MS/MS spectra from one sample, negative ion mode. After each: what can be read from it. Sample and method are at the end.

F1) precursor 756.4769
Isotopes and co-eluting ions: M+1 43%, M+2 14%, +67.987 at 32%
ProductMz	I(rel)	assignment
756.4766	11.8	C38H72NNaO10P- precursor
688.4893	100.0	C37H71NO8P-
541.4631	3.6
473.5184	4.0
467.7888	4.3
391.0117	3.6
359.2545	3.3
346.0931	3.3
281.2471	4.8	C18H33O2-
267.2310	12.8	C17H31O2-
255.2313	28.2	C16H31O2-
253.2157	76.4	C16H29O2-
241.2156	6.0	C15H29O2-
227.2002	3.4
Result: Tentatively the lipid PE 32:1 (C37H72NO8P, [M-H+HCOONa]-). This ion alone may not settle the call. (p = 0.51). Elutes at 6.7 min. Energy setting: 35.

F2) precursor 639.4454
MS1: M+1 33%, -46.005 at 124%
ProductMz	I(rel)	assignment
557.6260	11.5
385.1104	13.5
345.2048	12.7	C21H29O4-
323.1464	13.0
279.1589	100.0	C16H23O4-
235.1693	86.9	C15H23O2-
225.1486	21.9	C13H21O3-
217.1589	14.9	C15H21O-
181.0862	13.2	C10H13O3-
151.0011	9.7
104.8702	10.0
92.8870	11.1
Result: Tentative composition C36H63O9-. (p = 0.81). Elutes at 6.9 min. Energy setting: 35.

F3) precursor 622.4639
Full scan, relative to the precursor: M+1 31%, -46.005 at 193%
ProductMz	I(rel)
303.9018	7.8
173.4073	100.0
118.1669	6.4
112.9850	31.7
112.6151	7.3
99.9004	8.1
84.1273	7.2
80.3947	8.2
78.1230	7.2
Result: Tentative composition C34H65NNaO7-. This ion alone may not settle the call. Much of the strong signal is not assigned to this ion. Elutes at 6.8 min. Energy setting: 35.

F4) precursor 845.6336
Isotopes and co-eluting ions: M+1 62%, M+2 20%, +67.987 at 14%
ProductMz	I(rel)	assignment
799.6283	100.0	C47H83N4O6-
590.4874	18.2	C35H64N3O4-
560.4771	30.2	C34H62N3O3-
542.4664	29.9	C34H60N3O2-
425.2746	5.8	C21H37N4O5-
168.1129	4.3	C8H14N3O-
130.0862	5.5	C6H12NO2-
Result: Tentative composition C48H85N4O8-. (p = 0.54). Elutes at 6.7 min. Energy setting: 35.

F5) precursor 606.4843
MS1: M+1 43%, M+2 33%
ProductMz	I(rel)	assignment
606.4841	52.1	C34H69ClNO5- precursor
570.5081	100.0	C34H68NO5-
560.4643	10.1
512.2712	3.2
314.2680	4.1	C18H36NO3-
271.2253	6.0
262.9161	3.1
255.2320	4.0
225.2211	4.5	C15H29O-
158.9743	3.1
100.9331	6.2
96.9596	3.1
Result: Likely formula C34H69NO5 ([M+Cl]-, ion C34H69ClNO5-). (p = 0.93). Elutes at 6.8 min. Energy setting: 35.

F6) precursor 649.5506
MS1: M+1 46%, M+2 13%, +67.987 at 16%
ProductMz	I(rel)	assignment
649.5513	48.4	C39H73N2O5- precursor
393.3106	100.0	C23H41N2O3-
367.2951	17.5	C21H39N2O3-
349.3210	22.5	C22H41N2O-
323.3050	6.2	C20H39N2O-
255.2317	10.3	C16H31O2-
242.2193	12.0
241.2160	14.6	C15H29O2-
131.0819	21.7	C5H11N2O2-
Result: [M-H]- of C39H74N2O5; a weak lead is CCCCCCCCC=CC(CCCCCCC(=O)NC(CCCN)C(=O)O)OC(=O)CCCCCCCCCCCCCCC or something close to it. Class: Carboxylic acids and derivatives. (p = 0.64). Elutes at 7.0 min. Energy setting: 35.
Candidates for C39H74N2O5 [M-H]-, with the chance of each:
- CCCCCCCCC=CC(CCCCCCC(=O)NC(CCCN)C(=O)O)OC(=O)CCCCCCCCCCCCCCC, p=0.64
- something else, p=0.36

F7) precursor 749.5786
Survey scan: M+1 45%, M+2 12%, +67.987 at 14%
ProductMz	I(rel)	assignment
689.5576	100.0	C38H78N2O6P-
168.0423	16.6	C4H11NO4P-
Result: Probably SM 34:0;O2, C39H81N2O6P, as [M+HCOO]-. (p = 0.74). Elutes at 6.8 min. Energy setting: 35.

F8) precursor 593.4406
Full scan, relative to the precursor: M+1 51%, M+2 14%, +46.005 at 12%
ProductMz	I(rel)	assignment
593.4410	42.2	C35H61O7- precursor
504.3446	9.3
376.2509	7.8
361.3015	7.9
323.1483	100.0	C17H23O6-
291.1225	26.4	C16H19O5-
286.2348	8.4
266.0785	24.0	C13H14O6-•
247.1327	17.4	C15H19O3-
223.1329	55.8	C13H19O3-
219.1378	10.1	C14H19O2-
195.1379	16.9	C12H19O2-
160.0051	7.0
101.0603	11.9	C5H9O2-
Result: Likely formula C35H62O7 ([M-H]-, ion C35H61O7-). (p = 0.73). Elutes at 6.8 min. Energy setting: 35.

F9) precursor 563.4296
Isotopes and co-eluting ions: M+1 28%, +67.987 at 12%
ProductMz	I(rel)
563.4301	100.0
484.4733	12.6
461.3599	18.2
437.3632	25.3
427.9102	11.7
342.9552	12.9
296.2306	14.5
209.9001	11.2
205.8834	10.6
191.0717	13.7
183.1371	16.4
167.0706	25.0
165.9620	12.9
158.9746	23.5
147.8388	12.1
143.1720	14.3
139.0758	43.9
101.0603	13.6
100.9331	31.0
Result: Unassigned. Elutes at 6.9 min. Energy setting: 35.

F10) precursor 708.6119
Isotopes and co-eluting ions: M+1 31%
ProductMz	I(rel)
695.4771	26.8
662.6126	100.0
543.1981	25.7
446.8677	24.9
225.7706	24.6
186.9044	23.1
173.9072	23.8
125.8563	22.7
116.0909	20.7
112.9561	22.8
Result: Tentative composition C43H82NO6-. Much of the strong signal is not assigned to this ion. Elutes at 6.8 min. Energy setting: 35.

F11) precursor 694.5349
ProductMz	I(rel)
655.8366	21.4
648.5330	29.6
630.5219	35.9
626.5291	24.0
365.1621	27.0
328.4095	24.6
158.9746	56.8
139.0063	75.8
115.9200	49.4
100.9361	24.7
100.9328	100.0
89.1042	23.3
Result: Likely inorganic or metal-containing ion. (p = 0.65). Elutes at 7.0 min. Energy setting: 35.

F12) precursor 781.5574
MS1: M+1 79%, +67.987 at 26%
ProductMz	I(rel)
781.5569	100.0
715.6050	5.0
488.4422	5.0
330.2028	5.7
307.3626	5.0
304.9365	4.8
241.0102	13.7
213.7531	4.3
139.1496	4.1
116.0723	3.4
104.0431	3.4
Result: Tentative composition C46H78NaO8-. This ion alone may not settle the call. Elutes at 6.7 min. Energy setting: 35.

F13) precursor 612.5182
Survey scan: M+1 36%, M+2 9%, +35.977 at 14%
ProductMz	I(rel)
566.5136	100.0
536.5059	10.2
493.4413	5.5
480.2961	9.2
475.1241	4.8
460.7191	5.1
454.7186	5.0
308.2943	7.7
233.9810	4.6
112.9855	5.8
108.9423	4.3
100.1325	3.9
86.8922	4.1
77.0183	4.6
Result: Tentative formulas, best first: C36H70NO6- (31% of fragment height). If C36H70NO6-: peaks explained: 566.5136 C35H68NO4-, 308.2943 C20H38NO-. Elutes at 6.7 min. Energy setting: 35.

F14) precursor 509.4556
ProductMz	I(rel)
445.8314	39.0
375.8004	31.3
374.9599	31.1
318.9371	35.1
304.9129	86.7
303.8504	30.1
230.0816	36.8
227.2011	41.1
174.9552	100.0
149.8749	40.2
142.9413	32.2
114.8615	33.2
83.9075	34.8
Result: Tentative composition C32H61O4-. Much of the strong signal is not assigned to this ion. The spectrum may be mixed. Elutes at 6.8 min. Energy setting: 35.

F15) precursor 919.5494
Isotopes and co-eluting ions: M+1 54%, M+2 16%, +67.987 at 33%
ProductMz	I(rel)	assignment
851.5612	100.0	C44H84O13P-
741.6030	3.9
595.3214	6.5
433.2673	3.1
297.2779	24.3	C19H37O2-
255.2311	16.5	C16H31O2-
241.0102	10.6
Result: Tentative composition C45H85NaO15P-. This ion alone may not settle the call. (p = 0.50). Elutes at 7.0 min. Energy setting: 35.

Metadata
Organism or sample type: Homo sapiens
MS platform: Obitrap ID-X Tribrid
Study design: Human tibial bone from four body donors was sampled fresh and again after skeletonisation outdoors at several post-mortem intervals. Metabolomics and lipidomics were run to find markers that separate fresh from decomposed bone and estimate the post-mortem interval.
Decomposition stage: Skeletonised
Clinical group: deceased body donor
Method: HILIC, negative ESI, metabolomics
Time: 872 days post-mortem
Material: tibial bone
Title: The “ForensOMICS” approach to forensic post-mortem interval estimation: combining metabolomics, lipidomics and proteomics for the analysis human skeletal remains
